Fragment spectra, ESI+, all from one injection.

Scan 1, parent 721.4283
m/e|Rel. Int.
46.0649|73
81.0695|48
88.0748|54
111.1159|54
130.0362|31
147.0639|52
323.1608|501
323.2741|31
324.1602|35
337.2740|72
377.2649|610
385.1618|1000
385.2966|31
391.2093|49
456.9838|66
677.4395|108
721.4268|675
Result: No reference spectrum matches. Candidate ion formulas, none certain: C38H61N2O11+ (93% of fragment height). Neutral losses: CO2 to 677.4395. Low-mass fragments fit 111.1159 C8H15+, 88.0748 C4H10NO+, 46.0649 C2H8N+. Observed at 349 s.

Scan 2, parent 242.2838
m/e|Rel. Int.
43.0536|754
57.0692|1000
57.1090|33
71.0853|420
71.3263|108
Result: The ion is C16H36N+. (p = 1.00). Observed at 351 s.

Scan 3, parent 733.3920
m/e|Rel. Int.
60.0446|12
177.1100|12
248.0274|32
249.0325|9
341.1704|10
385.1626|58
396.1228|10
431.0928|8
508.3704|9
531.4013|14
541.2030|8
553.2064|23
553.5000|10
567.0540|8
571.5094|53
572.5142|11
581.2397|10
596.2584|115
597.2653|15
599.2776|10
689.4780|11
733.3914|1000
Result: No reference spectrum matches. No confident formula. Low-mass fragments fit 60.0446 C2H6NO+. Observed at 352 s.

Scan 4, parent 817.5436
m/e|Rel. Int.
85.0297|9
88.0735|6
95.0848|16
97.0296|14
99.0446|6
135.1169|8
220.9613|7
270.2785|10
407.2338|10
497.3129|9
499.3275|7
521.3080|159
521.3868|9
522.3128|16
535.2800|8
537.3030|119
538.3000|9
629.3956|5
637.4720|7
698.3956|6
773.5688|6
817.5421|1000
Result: Peaks explained: 135.1169 C10H15+, 95.0848 C7H11+. Best ion formula, uncertain: C45H78NaO11+. (p = 0.65). Observed at 353 s.

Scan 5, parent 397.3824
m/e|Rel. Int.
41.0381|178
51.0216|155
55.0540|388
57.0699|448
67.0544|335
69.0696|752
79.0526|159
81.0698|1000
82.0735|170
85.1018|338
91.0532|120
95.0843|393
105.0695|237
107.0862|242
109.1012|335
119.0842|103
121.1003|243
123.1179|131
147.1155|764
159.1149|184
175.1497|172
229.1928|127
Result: Best ion formula, uncertain: C29H49+. (p = 0.84). Observed at 353 s.
Structure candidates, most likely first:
- CC=C(C)C1CCC2C3CCC4CC(C)(CCC)CCC4(C4CC4)C3CCC12C as [M+H]+: 0.06
- 31-Norlanostenol, CC(C)CCCC(C)C1CCC2(C)C3=C(CCC12C)C1(C)CCC(O)C(C)C1CC3 as [M+H-H2O]+: 0.05
- other: 0.89

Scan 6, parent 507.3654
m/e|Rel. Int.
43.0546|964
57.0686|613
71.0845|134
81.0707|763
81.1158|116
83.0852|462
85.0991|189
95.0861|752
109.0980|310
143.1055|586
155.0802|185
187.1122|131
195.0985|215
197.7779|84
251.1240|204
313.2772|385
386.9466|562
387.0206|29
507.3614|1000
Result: Assigned ions: 195.0985 C9H16NaO3+, 143.1055 C8H15O2+, 95.0861 C7H11+, 83.0852 C6H11+, 81.0707 C6H9+, 43.0546 C3H7+. Best ion formula, uncertain: C28H52NaO6+. (p = 0.55). Observed at 355 s.

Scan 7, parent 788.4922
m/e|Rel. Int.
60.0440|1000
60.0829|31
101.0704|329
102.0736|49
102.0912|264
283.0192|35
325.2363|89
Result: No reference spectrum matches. No confident formula. Low-mass fragments fit 101.0704 C4H9N2O+, 60.0440 C2H6NO+. Observed at 356 s.

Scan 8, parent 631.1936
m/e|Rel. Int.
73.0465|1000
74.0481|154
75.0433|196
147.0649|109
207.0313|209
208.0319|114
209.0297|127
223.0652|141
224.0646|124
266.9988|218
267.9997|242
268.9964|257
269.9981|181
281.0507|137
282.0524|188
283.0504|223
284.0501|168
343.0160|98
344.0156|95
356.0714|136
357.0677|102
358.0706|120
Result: Reads as siloxane background ion. (p = 0.95). Observed at 360 s.

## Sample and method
Source: Thapsia garganica
Preparation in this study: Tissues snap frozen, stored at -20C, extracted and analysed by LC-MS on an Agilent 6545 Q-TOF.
Title: Thapsia Chemical Defense
